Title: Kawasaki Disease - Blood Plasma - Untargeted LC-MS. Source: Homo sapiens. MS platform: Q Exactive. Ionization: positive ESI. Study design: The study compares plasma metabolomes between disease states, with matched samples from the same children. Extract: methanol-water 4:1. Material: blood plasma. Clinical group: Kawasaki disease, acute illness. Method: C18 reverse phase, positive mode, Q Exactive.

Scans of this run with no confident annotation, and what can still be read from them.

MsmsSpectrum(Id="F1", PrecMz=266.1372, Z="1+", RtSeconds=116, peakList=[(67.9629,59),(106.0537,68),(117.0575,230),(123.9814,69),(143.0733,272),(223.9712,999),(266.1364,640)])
Best ion formula, uncertain: C12H21NNaO4+. This ion alone may not settle the call.

MsmsSpectrum(Id="F2", PrecMz=333.1491, Z="1+", RtSeconds=120, peakList=[(86.0062,171,"C3H4NS+"),(109.1013,152,"C8H13+"),(137.0965,261,"C9H13O+"),(154.1228,150,"C9H16NO+"),(169.0684,180,"C9H13OS+"),(172.1340,161,"C9H18NO2+"),(184.1326,111),(195.0847,109,"C11H15OS+"),(212.1108,453,"C11H18NOS+"),(230.1196,260),(230.1405,212),(240.1066,150,"C12H18NO2S+ loss of C2H7NO3"),(298.1114,234,"C14H20NO4S+ loss of H2O + NH3"),(333.1486,999,"C14H25N2O5S+ precursor")])
Ion C14H25N2O5S+, likely [M+H]+ of C14H24N2O5S; structure open. (p = 0.88).
Ranked candidates for C14H24N2O5S [M+H]+: O=C(O)CCCCCCCC1NC(C(=O)NCC(=O)O)CS1 (in silico) 0.17; none of these 0.83

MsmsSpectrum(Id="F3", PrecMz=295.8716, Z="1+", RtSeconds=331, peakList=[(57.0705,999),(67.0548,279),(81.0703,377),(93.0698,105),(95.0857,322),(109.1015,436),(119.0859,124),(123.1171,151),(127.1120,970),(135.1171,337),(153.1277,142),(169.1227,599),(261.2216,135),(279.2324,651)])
Fragments with one fitting formula: 95.0857 C7H11+, 93.0698 C7H9+, 81.0703 C6H9+, 67.0548 C5H7+, 57.0705 C4H9+. Formula: undetermined. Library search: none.

MsmsSpectrum(Id="F4", PrecMz=491.3710, Z="1+", RtSeconds=387, peakList=[(53.9025,40),(84.1050,48),(91.8801,48),(134.1482,46),(175.2128,53),(211.1307,344,"C10H20NaO3+"),(239.1629,107,"C12H24NaO3+"),(282.7867,46),(303.2306,59,"C18H32NaO2+"),(491.3714,999,"C28H52NaO5+ precursor")])
Best ion formula, uncertain: C28H52NaO5+. This ion alone may not settle the call. (p = 0.68)
